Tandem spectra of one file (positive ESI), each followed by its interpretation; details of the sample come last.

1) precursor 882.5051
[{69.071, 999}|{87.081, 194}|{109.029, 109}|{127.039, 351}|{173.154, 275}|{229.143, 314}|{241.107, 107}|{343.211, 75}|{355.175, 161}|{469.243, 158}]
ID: Small ions: 173.154 C10H21O2+, 127.039 C6H7O3+, 109.029 C6H5O2+, 87.081 C5H11O+. No formula scored well. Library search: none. Collision energy 27.5.

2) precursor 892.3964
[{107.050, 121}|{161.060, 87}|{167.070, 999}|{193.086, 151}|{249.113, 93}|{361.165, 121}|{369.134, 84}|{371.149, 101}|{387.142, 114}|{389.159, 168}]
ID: Small ions: 107.050 C7H7O+. No formula scored well. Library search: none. Collision energy 27.5.

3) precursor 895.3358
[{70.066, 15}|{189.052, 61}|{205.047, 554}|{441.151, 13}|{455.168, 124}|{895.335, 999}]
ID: Tentative composition C44H56NaO18+. Estimated probability 0.51. Collision energy 27.5.
Fragment ions: 895.335 precursor; 455.168 C23H28NaO8+; 205.047 C9H10NaO4+; 189.052 C9H10NaO3+

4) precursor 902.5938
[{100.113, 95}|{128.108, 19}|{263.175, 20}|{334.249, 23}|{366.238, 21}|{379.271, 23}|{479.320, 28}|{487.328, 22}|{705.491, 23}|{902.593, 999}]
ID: Small ions: 100.113 C6H14N+. No formula scored well. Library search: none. Collision energy 27.5.

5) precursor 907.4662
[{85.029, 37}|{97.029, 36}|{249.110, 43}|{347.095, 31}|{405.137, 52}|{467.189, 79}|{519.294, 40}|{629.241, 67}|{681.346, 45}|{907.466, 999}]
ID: Ion C45H72NaO17+, likely [M+Na]+ of C45H72O17; structure open. Estimated probability 0.85. Collision energy 27.5.
Fragment ions: 907.466 precursor; 681.346 C33H54NaO13+; 629.241 C27H42NaO15+; 519.294 C27H44NaO8+; 467.189 C21H32NaO10+; 405.137 C15H26NaO11+; 347.095 C12H20NaO10+; 249.110 C12H18NaO4+; 97.029 C5H5O2+; 85.029 C4H5O2+

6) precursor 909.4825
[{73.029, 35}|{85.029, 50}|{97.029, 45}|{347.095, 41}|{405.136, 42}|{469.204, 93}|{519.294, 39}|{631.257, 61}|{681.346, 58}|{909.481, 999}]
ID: Tentative composition C45H74NaO17+. Estimated probability 0.56. Collision energy 27.5.
Fragment ions: 909.481 precursor; 681.346 C33H54NaO13+; 631.257 C27H44NaO15+; 519.294 C27H44NaO8+; 469.204 C21H34NaO10+; 405.136 C15H26NaO11+; 347.095 C12H20NaO10+; 97.029 C5H5O2+; 85.029 C4H5O2+; 73.029 C3H5O2+

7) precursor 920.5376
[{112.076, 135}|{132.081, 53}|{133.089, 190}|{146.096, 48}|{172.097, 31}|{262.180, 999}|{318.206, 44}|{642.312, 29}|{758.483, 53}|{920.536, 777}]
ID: Small ions: 132.081 C9H10N+, 112.076 C6H10NO+. No formula scored well. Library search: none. Collision energy 27.5.

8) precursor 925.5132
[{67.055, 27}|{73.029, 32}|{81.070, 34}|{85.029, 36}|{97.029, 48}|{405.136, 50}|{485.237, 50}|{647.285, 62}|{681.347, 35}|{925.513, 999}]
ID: Tentative composition C46H78NaO17+. Estimated probability 0.56. Collision energy 27.5.
Fragment ions: 925.513 precursor; 485.237 C22H38NaO10+; 405.136 C15H26NaO11+; 97.029 C5H5O2+; 85.029 C4H5O2+; 81.070 C6H9+; 73.029 C3H5O2+; 67.055 C5H7+

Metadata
Study organism: Pinellia ternata
Mass spectrometer: Q Exactive
Data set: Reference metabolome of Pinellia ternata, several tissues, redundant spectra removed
